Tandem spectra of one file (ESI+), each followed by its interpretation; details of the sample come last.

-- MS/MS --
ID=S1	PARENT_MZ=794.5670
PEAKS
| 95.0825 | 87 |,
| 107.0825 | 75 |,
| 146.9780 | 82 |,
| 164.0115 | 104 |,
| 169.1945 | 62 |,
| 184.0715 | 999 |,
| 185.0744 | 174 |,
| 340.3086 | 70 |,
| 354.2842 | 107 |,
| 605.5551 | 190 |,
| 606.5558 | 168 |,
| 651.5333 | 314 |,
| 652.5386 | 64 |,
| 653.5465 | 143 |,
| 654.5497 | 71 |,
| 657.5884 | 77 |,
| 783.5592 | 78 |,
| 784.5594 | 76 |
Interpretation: Tentative composition C45H81NO8P+. Likely class: Glycerophospholipids. (p = 0.74). Elutes at 546 s.
Peaks: 169.1945: C12H25+

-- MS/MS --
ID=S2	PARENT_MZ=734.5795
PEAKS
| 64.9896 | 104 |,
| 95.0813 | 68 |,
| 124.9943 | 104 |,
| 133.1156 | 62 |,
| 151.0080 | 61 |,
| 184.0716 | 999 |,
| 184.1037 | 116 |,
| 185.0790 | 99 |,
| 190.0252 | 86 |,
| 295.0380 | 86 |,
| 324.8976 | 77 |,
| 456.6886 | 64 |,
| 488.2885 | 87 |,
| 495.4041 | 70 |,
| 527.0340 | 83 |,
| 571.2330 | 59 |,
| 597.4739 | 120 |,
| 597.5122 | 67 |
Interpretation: A weak lead: SM 34:2;O3, C39H77N2O7P, [M+NH4]+. (p = 0.57). Elutes at 428 s.
Peaks: 597.5122: C35H70N2O3P+ (C4H11NO4 lost)

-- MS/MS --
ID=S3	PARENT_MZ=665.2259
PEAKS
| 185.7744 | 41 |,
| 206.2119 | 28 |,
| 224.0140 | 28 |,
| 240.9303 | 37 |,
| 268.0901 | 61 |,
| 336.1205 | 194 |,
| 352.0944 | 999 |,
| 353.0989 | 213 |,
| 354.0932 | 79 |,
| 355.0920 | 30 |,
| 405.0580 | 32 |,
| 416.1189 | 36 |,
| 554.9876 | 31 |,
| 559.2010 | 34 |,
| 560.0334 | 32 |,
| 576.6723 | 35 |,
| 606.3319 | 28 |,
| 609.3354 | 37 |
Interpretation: Tentative composition C36H38KN2O8+. Another ion of the same compound would help confirm this. (p = 0.88). Elutes at 357 s.

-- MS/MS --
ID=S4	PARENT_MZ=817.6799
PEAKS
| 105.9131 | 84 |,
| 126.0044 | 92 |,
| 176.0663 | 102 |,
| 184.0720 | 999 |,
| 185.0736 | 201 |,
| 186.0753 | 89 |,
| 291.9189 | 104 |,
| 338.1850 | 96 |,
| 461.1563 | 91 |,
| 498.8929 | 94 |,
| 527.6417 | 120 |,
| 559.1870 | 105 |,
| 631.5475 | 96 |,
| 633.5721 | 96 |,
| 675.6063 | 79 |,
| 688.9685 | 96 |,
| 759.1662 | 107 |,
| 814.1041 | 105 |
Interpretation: Probably PC O-38:2, C46H90NO7P, as [M+NH4]+. (p = 0.74). Elutes at 412 s.
Peaks: 338.1850: C18H29NO3P+

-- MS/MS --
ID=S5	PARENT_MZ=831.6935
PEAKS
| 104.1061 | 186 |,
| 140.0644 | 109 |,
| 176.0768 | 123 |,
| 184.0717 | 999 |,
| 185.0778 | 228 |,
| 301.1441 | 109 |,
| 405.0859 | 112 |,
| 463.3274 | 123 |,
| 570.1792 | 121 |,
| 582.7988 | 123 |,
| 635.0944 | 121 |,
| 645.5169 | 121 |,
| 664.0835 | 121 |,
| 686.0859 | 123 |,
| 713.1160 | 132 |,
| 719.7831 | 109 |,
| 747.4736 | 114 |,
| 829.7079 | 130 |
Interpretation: Tentative composition C47H96N2O7P+. Elutes at 385 s.

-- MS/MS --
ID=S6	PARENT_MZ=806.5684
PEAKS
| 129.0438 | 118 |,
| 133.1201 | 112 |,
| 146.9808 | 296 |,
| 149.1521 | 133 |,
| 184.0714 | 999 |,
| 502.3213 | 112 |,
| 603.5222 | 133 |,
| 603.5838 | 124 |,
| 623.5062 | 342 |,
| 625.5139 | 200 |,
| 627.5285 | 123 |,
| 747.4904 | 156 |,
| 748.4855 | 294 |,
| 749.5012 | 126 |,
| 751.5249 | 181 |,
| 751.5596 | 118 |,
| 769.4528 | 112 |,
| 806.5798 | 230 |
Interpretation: Probably PC 38:6, C46H80NO8P, as [M+H]+. (p = 0.74). Elutes at 650 s.
Peaks: 603.5838: C44H75+; 623.5062: C41H67O4+ (C5H14NO4P lost); 747.4904: C43H72O8P+ (C3H9N lost); 748.4855: C42H71NO8P+ (C4H10 lost); 751.5249: C43H76O8P+ (C3H5N lost); 751.5596: C44H80O7P+ (C2HNO lost)

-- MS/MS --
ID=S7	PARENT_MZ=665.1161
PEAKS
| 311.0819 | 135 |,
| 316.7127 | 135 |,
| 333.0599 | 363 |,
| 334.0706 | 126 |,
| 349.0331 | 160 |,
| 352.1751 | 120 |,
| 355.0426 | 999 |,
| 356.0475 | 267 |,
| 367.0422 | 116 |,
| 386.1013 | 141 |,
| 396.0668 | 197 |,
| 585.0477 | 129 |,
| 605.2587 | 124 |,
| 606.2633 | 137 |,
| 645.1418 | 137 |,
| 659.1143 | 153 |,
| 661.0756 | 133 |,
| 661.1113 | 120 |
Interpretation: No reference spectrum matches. Tentative formulas, best first: C32H25O16+ (score 0.19, explains 65%). Elutes at 261 s.

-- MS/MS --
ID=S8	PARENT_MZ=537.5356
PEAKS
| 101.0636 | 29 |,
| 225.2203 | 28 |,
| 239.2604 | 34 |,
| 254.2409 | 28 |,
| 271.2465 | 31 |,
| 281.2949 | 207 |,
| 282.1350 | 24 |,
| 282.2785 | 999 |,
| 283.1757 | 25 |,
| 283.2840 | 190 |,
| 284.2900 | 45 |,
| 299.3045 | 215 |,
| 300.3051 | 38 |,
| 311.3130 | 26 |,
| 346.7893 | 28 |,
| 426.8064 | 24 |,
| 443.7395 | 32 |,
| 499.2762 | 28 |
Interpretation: [M+H]+ of C34H68N2O2; a weak lead is N-[2-(hexadecanoylamino)ethyl]hexadecanamide, CCCCCCCCCCCCCCCC(=O)NCCNC(=O)CCCCCCCCCCCCCCC or something close to it. Likely class: Fatty Acyls. (p = 0.64). Elutes at 639 s.
Chance of each structure for C34H68N2O2 [M+H]+: N-[2-(hexadecanoylamino)ethyl]hexadecanamide, CCCCCCCCCCCCCCCC(=O)NCCNC(=O)CCCCCCCCCCCCCCC 64%; not listed 36%
Peaks: 281.2949: C18H37N2+; 282.2785: C18H36NO+; 299.3045: C18H39N2O+

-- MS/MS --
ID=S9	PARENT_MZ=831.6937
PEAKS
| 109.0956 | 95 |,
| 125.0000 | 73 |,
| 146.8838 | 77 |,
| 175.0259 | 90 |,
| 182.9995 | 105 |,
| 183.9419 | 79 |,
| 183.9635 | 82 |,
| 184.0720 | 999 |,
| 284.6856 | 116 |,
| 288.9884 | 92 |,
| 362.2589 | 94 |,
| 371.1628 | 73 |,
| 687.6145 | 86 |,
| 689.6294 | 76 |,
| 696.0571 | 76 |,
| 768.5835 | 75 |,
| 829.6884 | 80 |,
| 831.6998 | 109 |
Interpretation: Probably SM 42:1;O3, C47H95N2O7P, as [M+H]+. (p = 0.74). Elutes at 399 s.
Peaks: 125.0000: C2H6O4P+; 175.0259: C5H8N2O3P+; 183.9635: C2H3NO7P+; 831.6998: precursor

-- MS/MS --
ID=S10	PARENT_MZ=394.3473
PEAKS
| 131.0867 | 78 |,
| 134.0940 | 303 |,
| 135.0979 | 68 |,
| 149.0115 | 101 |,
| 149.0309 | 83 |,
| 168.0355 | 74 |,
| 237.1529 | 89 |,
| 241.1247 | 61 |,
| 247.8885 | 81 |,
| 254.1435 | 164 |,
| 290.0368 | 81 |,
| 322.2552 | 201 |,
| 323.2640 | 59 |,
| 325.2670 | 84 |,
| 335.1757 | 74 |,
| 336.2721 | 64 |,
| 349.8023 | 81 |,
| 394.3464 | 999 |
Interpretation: Tentative composition C28H44N+. A better scan would help confirm this. Elutes at 634 s.

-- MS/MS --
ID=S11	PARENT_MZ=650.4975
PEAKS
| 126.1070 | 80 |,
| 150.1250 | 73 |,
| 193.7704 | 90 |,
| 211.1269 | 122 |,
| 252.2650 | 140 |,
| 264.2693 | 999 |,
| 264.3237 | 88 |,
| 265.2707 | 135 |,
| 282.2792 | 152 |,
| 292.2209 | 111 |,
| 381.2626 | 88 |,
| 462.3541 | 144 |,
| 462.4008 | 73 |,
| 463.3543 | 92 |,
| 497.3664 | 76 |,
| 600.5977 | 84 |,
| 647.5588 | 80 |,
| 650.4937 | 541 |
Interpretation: Tentative composition C36H69NNaO7+. Another ion of the same compound would help confirm this. (p = 0.77). Elutes at 587 s.
Peaks: 150.1250: C8H17NNa+; 264.2693: C18H34N+; 282.2792: C18H36NO+; 462.3541: C26H49NNaO4+ (C10H20O3 lost); 650.4937: precursor

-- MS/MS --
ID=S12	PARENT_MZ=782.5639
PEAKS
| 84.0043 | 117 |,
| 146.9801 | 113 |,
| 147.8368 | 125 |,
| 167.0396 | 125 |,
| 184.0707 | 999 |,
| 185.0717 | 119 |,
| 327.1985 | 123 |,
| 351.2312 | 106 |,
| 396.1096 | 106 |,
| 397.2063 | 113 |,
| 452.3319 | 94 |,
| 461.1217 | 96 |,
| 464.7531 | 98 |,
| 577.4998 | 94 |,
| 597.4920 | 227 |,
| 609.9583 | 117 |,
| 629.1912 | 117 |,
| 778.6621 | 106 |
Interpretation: Tentative composition C44H81NO8P+. A better scan would help confirm this. Elutes at 415 s.

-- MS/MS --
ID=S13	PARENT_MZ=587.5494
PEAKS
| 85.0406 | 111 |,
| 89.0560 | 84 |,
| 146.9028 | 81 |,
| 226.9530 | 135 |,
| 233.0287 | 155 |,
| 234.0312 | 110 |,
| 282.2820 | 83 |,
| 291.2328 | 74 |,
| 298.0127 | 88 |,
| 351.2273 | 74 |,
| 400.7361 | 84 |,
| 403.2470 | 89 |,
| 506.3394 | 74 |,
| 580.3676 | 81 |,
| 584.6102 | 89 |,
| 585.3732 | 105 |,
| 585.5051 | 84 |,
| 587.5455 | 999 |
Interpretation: Tentative composition C36H72N2NaO2+. Another ion of the same compound would help confirm this. Elutes at 679 s.

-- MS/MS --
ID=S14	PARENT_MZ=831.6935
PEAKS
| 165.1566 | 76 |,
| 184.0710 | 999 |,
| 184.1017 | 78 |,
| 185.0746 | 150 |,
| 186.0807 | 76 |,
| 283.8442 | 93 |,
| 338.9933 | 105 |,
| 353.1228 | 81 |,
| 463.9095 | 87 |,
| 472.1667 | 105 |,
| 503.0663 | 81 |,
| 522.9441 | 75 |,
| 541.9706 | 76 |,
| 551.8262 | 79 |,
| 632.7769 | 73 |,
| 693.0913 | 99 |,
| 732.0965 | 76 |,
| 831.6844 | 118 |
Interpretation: Probably SM 42:0;O4, C47H97N2O8P, as [M+H-H2O]+. (p = 0.74). Elutes at 386 s.

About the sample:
MS platform: maXis
Preparation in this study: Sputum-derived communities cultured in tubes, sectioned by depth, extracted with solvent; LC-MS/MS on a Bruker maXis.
This injection: run type: standard
Study: 3D WinCF Tubes
MassIVE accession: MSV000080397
